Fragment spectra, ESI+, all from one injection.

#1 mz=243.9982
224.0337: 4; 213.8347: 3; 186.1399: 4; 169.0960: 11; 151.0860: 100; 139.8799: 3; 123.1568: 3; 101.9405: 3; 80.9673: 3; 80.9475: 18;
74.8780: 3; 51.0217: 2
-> No annotation. Eluted at 0.6 min.

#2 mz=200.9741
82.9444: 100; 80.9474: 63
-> Reads as inorganic or metal-containing ion. Eluted at 0.6 min.

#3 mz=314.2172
269.1583: 100 C11H25O7+ (C2H7N lost); 225.1328: 6 C9H21O6+ (C4H11NO lost); 207.1219: 17; 195.1223: 3; 181.1060: 6 C7H17O5+ (C6H15NO2 lost); 163.0957: 29 C7H15O4+ (C6H17NO3 lost); 151.0958: 22 C6H15O4+ (C7H17NO3 lost); 145.0852: 49 C7H13O3+ (C6H19NO4 lost); 133.0852: 22; 130.0861: 2;
119.0699: 5 C5H11O3+ (C8H21NO4 lost); 107.0696: 22 C4H11O3+; 101.0590: 60 C5H9O2+; 89.0591: 46 C4H9O2+; 87.0439: 3; 57.0337: 3
-> Likely formula C13H28O7 ([M+NH4]+, ion C13H32NO7+). Eluted at 0.7 min.

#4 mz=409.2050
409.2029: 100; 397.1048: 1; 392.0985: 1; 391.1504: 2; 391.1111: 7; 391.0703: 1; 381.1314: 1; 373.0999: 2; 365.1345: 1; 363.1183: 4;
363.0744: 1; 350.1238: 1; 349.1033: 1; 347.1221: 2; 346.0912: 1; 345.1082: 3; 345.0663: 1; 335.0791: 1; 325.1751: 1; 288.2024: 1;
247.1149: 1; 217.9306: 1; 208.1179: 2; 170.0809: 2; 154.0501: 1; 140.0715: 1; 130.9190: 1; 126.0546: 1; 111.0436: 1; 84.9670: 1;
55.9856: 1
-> By mass alone: 126.0546 C6H8NO2+, 111.0436 C6H7O2+. Eluted at 1.2 min.

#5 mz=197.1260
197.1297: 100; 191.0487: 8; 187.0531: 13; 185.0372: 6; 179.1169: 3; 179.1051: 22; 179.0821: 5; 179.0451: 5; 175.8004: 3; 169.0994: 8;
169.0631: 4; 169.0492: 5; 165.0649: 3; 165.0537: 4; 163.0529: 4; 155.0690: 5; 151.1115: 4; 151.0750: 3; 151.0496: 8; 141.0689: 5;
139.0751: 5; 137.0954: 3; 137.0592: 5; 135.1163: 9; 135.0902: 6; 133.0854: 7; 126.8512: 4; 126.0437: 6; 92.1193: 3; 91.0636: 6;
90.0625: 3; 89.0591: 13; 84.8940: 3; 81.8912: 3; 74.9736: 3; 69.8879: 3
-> By mass alone: 137.0954 C9H13O+, 89.0591 C4H9O2+. Eluted at 1.5 min.

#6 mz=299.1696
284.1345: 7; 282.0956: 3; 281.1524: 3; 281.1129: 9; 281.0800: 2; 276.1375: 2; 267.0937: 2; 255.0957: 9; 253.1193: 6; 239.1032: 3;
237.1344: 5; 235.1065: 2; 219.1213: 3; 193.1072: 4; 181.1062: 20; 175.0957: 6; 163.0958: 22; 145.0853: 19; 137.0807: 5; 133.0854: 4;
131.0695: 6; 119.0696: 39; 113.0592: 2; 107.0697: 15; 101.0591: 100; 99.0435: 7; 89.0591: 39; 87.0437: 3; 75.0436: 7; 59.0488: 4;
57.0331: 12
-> Formula candidates: C12H27O8+ 0.53. The first would be C12H26O8 as [M+H]+. If C12H27O8+: fragment formulas: 181.1062 C7H17O5+, 163.0958 C7H15O4+, 145.0853 C7H13O3+, 137.0807 C5H13O4+, 131.0695 C6H11O3+, 119.0696 C5H11O3+, 107.0697 C4H11O3+, 101.0591 C5H9O2+, 99.0435 C5H7O2+, 89.0591 C4H9O2+, 75.0436 C3H7O2+, 57.0331 C3H5O+. Eluted at 1.7 min.

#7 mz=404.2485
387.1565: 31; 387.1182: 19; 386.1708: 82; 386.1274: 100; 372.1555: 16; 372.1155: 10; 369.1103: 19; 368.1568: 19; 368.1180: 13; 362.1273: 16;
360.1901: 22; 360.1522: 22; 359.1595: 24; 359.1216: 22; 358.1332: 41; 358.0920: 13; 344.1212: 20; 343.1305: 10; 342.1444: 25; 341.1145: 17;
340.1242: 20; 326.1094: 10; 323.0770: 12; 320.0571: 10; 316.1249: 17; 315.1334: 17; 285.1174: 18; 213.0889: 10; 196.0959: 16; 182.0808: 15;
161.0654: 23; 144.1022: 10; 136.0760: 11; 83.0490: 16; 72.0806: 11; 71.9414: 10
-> Ion formula probably C16H38NO10+. Another ion of the same compound would help confirm this. Eluted at 2.5 min.

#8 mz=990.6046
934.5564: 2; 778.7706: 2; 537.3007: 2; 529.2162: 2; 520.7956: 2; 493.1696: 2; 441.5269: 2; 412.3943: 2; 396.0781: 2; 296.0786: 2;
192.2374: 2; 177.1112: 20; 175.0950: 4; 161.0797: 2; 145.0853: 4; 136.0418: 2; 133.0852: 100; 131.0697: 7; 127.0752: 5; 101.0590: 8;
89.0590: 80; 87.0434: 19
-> By mass alone: 131.0697 C6H11O3+, 101.0590 C5H9O2+, 89.0590 C4H9O2+, 87.0434 C4H7O2+. Eluted at 4.8 min.

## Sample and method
Source given for the study: environmental samples
Instrument: LTQ Orbitrap Elite
Material: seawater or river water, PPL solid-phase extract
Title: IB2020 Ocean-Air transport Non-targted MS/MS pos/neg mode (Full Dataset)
